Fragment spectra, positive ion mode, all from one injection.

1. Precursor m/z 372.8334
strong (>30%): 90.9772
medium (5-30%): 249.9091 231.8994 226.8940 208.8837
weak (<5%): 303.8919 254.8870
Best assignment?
Likely inorganic or metal-containing ion. Retention time: 0.3 min.

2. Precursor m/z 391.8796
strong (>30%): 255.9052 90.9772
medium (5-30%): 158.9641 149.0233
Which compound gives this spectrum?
Likely inorganic or metal-containing ion. Retention time: 0.7 min.

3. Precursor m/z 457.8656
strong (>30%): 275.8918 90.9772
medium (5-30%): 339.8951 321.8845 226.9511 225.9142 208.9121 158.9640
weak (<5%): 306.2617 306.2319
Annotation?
Likely inorganic or metal-containing ion. Retention time: 0.7 min.

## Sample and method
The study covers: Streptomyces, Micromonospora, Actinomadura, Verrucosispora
Instrument: Q Exactive
Time: 7 days
Strain: PTE-080
Material: bacterial culture crude extract
Medium: medium A1
Extract: ethyl acetate
Method: Q Exactive, C18, positive mode
Study: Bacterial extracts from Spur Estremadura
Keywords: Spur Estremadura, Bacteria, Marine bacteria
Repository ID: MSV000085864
